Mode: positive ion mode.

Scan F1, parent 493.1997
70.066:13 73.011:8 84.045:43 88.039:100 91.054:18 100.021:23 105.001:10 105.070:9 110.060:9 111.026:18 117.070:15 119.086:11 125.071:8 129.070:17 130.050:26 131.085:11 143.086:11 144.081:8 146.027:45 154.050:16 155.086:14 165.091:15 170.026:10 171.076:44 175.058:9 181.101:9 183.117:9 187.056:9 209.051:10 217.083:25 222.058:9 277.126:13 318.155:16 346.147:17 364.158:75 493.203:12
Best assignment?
Losses from the precursor: C5H7NO3 to 364.158. Low-mass fragments fit 171.076 C7H11N2O3+, 155.086 C12H11+, 154.050 C7H8NO3+, 144.081 C10H10N+, 143.086 C11H11+, 131.085 C10H11+, 130.050 C5H8NO3+, 129.070 C10H9+, 125.071 C6H9N2O+, 119.086 C9H11+, 117.070 C9H9+, 110.060 C6H8NO+, 105.070 C8H9+, 91.054 C7H7+, 88.039 C3H6NO2+, 84.045 C4H6NO+, 70.066 C4H8N+. Formula candidates: C24H33N2O7S+ (score 0.35, explains 100%). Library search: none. tR 8.6 min.

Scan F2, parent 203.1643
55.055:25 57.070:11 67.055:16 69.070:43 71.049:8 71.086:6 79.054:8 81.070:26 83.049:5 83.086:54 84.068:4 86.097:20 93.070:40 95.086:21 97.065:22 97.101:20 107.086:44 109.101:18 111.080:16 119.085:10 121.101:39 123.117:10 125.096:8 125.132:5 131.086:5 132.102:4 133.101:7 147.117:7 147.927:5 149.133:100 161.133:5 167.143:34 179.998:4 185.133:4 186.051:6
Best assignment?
Losses from the precursor: 2 H2O to 167.143, 3 H2O to 149.133. Low-mass fragments fit 97.101 C7H13+, 83.086 C6H11+, 71.086 C5H11+, 71.049 C4H7O+, 69.070 C5H9+, 57.070 C4H9+, 55.055 C4H7+. No confident formula. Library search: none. tR 8.7 min.

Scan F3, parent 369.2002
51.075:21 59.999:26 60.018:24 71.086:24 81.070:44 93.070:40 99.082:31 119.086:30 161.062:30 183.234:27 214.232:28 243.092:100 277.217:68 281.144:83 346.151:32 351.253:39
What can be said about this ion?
Low-mass fragments fit 119.086 C9H11+, 93.070 C7H9+, 81.070 C6H9+, 71.086 C5H11+. No confident formula. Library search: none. tR 8.7 min.

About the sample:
Source given for the study: 818|Bacteroides thetaiotaomicron
Acquired on: Q Exactive
Method: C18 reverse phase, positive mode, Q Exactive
Extract: C18 SPE, methanol-water (1:1)
Time: 0 h
Medium: PSB
Treatment: Lettuce extract
Title: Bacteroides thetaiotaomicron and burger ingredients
